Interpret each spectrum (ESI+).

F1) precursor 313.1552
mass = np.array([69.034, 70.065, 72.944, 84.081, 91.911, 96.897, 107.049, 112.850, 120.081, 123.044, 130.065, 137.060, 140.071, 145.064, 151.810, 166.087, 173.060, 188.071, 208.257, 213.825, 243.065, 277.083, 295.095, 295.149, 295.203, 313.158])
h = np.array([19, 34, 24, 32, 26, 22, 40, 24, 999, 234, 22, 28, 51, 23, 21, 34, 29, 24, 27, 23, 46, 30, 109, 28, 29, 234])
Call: [M+H]+ of C18H20N2O3; probably Phe-Phe, NC(Cc1ccccc1)C(=O)NC(Cc1ccccc1)C(=O)O or a near isomer. Likely class: Carboxylic acids and derivatives. Eluted at 2.9 min.
Peaks:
120.081 = C8H10N+ (C10H11NO3 lost)
123.044 = C7H7O2+ (C11H14N2O lost)
140.071 = C7H10NO2+ (C11H11NO lost)
313.158 = C18H21N2O3+ precursor
Structure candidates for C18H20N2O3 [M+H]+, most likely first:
Phe-Phe, NC(Cc1ccccc1)C(=O)NC(Cc1ccccc1)C(=O)O, p=0.86
something else, p=0.14

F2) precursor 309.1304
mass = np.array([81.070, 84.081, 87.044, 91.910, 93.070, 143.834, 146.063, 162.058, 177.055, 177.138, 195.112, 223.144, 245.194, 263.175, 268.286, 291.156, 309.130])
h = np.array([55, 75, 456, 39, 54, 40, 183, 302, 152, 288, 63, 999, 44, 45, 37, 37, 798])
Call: Tentative composition C12H25N2O3S2+. A better scan would help confirm this. Eluted at 2.9 min.
Peaks:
81.070 = C6H9+
84.081 = C5H10N+
87.044 = C4H7O2+
93.070 = C7H9+
146.063 = C6H12NOS+ (C6H13NO2S lost)
162.058 = C6H12NO2S+ (C6H13NOS lost)
177.138 = C11H17N2+ (CH8O3S2 lost)
195.112 = C10H15N2O2+ (C2H10OS2 lost)
223.144 = C12H19N2O2+ (H6OS2 lost)
309.130 = C12H25N2O3S2+ precursor

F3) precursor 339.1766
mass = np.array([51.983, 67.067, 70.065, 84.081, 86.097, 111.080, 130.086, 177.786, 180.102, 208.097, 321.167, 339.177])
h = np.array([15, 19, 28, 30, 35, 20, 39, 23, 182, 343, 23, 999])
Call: Formula candidates: C13H27N2O8+ (score 0.79, explains 83%). Top candidate: [M+H]+ of C13H26N2O8. If C13H27N2O8+: fragments: 321.167 C13H25N2O7+, 208.097 C11H14NO3+, 180.102 C10H14NO2+, 130.086 C6H12NO2+, 111.080 C7H11O+, 86.097 C5H12N+, 84.081 C5H10N+, 70.065 C4H8N+. Eluted at 2.9 min.

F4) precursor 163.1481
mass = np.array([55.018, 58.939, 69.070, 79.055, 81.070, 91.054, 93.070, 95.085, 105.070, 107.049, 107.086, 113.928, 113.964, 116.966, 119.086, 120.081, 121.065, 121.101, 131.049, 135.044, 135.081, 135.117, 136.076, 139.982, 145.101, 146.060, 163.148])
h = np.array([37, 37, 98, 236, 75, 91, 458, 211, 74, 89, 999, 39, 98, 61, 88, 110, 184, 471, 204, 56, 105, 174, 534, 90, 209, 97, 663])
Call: Losses from the precursor: C2H4 to 135.117, C3H6 to 121.101, C4H8 to 107.086, C5H8 to 95.085. By mass alone: 135.117 C10H15+, 121.101 C9H13+, 119.086 C9H11+, 107.086 C8H11+, 105.070 C8H9+, 95.085 C7H11+, 93.070 C7H9+, 91.054 C7H7+, 81.070 C6H9+, 79.055 C6H7+, 69.070 C5H9+. Eluted at 2.9 min.

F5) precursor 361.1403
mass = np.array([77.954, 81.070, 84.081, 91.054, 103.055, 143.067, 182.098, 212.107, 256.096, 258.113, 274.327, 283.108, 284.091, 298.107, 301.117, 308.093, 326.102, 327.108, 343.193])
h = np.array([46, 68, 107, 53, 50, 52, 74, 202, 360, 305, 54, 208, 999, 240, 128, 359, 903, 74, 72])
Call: By mass alone: 91.054 C7H7+, 84.081 C5H10N+, 81.070 C6H9+. Formula candidates: C18H21N2O6+ (score 0.17, explains 81%). Eluted at 2.9 min.

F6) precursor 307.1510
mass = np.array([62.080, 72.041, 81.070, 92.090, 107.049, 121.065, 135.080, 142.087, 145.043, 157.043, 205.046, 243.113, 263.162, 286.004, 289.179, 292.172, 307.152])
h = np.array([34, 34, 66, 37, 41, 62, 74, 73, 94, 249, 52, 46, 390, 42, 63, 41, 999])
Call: Tentative composition C15H24NaO5+. Eluted at 3.0 min.

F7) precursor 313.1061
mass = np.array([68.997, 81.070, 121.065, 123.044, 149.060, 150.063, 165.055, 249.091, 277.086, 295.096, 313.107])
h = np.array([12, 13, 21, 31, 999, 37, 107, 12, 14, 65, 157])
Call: Ion C18H17O5+, likely [M+H]+ of C18H16O5; structure open. Eluted at 3.0 min.
Peaks:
149.060 = C9H9O2+ (C9H8O3 lost)
165.055 = C9H9O3+ (C9H8O2 lost)
295.096 = C18H15O4+ (H2O lost)
313.107 = C18H17O5+ precursor

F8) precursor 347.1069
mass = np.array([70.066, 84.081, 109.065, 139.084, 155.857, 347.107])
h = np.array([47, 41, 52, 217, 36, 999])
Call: By mass alone: 109.065 C7H9O+, 84.081 C5H10N+, 70.066 C4H8N+. Eluted at 3.0 min.

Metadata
Species: Mus musculus
Instrument: Q Exactive
Run details: social defeat: SD; latitude and longitude as deposited: 40.10 N, 107.25 W; method: C18 reverse phase, positive mode, Q Exactive; material: feces; time: day 48; setting: chronic disruption of rhythms; treatment: heat-killed Mycobacterium vaccae immunization (vs vehicle); strain: C57BL/6N
Study: ONR Primary - Stool
Tags: GNPS, stool, sleep, metabolomics
